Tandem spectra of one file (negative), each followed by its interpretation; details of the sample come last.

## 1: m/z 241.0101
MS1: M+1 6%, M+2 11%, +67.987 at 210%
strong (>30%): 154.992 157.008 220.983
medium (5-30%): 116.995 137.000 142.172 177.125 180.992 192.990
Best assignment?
Ion formula probably C6H4F7O2-. Retention 10.1 min. Collision energy 30.
Assigned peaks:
116.995 C5F3- loss of CH4F4O2
137.000 C5HF4- loss of CH3F3O2
157.008 C5H2F5- loss of CH2F2O2

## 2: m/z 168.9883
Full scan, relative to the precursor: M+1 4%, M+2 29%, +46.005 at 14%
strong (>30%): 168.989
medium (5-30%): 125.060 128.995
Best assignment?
Likely inorganic or metal-containing ion. This scan alone may not settle the call. Retention 10.1 min. Collision energy 30.

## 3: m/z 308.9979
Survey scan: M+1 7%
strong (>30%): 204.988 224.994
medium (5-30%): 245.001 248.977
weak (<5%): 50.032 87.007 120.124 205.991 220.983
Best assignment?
Ion C7H5F7NaO4-, likely [M-H+HCOONa]- of C6H5F7O2; structure open. This ion alone may not settle the call. Retention 10.1 min. Collision energy 30.
Assigned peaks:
224.994 C6H3F5NaO2- loss of CH2F2O2
248.977 C7F7O2- loss of H5NaO2

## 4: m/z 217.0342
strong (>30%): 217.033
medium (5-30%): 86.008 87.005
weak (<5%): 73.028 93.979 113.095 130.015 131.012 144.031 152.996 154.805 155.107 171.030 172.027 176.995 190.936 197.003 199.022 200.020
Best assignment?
Precursor loses H2O to 199.022. No confident formula. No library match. Retention 10.1 min. Collision energy 30.

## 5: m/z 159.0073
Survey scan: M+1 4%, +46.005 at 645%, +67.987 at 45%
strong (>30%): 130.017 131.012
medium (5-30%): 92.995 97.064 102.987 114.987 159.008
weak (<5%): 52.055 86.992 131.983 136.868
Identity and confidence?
Ion C9H3O3-, likely [M-H]- of C9H4O3; structure open. Retention 10.2 min. Collision energy 30.

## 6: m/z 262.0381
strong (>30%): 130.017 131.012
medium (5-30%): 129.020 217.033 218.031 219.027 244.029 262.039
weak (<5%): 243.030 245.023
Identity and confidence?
Likely metal adduct ion. Retention 10.2 min. Collision energy 30.

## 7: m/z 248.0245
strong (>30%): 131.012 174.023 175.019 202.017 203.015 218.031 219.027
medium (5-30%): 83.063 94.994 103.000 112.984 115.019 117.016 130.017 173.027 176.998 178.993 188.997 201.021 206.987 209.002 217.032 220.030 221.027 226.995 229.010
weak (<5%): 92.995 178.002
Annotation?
Precursor loses CH2O2 to 202.017, C2H2O3 to 174.023. No confident formula. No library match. Retention 10.2 min. Collision energy 30.

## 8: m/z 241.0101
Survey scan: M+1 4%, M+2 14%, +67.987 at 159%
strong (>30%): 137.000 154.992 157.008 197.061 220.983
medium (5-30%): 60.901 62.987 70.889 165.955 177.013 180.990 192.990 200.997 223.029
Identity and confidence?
Ion formula probably C6H4F7O2-. Retention 10.2 min. Collision energy 30.

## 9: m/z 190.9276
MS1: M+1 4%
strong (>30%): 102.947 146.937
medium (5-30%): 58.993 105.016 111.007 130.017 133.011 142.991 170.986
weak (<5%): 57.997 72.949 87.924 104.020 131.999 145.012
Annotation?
Likely inorganic or metal-containing ion. Retention 10.3 min. Collision energy 30.

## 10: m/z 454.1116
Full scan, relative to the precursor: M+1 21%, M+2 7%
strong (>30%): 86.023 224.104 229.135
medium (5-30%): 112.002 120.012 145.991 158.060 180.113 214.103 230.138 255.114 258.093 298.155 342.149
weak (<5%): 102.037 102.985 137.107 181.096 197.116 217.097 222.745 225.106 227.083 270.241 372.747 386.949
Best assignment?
Ion formula probably C19H24N3O6S2-. Retention 10.3 min. Collision energy 30.

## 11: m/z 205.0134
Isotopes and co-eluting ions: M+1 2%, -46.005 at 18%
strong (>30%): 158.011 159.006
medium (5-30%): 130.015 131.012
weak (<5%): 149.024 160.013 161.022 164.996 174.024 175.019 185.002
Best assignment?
Ion formula probably C10H5O5-. This ion alone may not settle the call. Retention 10.3 min. Collision energy 30.

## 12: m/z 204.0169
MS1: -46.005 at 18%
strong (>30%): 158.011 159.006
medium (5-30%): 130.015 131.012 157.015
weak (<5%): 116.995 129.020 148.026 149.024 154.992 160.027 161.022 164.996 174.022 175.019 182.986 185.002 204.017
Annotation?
Precursor loses CH2O2 to 158.011, C2H2O3 to 130.015. No confident formula. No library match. Retention 10.3 min. Collision energy 30.

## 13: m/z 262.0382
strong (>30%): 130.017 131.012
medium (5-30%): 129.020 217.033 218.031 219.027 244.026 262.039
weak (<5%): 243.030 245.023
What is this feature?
Likely metal adduct ion. Retention 10.4 min. Collision energy 30.

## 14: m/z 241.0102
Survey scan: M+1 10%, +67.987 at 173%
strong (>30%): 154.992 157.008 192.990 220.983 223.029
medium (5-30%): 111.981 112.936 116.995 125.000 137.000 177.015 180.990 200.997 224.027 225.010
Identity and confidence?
The ion is C6H4F7O2-. This scan alone may not settle the call. Retention 10.4 min. Collision energy 30.

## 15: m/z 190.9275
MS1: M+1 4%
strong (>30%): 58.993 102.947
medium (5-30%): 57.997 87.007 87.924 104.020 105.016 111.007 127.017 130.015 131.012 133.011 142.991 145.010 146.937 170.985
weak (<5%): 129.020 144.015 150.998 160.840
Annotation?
Likely inorganic or metal-containing ion. Retention 10.5 min. Collision energy 30.

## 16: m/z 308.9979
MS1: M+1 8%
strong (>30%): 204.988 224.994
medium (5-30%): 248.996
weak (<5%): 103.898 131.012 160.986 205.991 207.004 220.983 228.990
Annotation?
Ion C7H5F7NaO4-, likely [M-H+HCOONa]- of C6H5F7O2; structure open. This ion alone may not settle the call. Retention 10.5 min. Collision energy 30.
Assigned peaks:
224.994 C6H3F5NaO2- loss of CH2F2O2

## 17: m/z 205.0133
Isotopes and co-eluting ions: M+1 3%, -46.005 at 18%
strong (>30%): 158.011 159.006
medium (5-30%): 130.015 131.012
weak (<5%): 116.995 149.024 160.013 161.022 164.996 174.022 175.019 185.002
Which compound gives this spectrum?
Ion formula probably C10H5O5-. This ion alone may not settle the call. Retention 10.5 min. Collision energy 30.

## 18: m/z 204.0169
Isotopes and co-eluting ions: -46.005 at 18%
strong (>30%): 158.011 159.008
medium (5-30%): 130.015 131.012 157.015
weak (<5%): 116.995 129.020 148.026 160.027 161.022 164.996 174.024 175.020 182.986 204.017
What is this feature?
Precursor loses CH2O2 to 158.011, C2H2O3 to 130.015. No confident formula. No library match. Retention 10.5 min. Collision energy 30.

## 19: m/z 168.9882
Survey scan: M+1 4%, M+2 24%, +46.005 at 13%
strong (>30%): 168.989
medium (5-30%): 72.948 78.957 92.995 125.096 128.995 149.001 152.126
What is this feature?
Likely inorganic or metal-containing ion. This scan alone may not settle the call. Retention 10.5 min. Collision energy 30.

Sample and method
Organism: Homo sapiens
Instrument: Agilent 6545 QTOF
Genotype: KDM2B knockdown (shKDM2B)
Material: breast cancer cells
Extract: 80% methanol
Strain: MDA-MB-231
This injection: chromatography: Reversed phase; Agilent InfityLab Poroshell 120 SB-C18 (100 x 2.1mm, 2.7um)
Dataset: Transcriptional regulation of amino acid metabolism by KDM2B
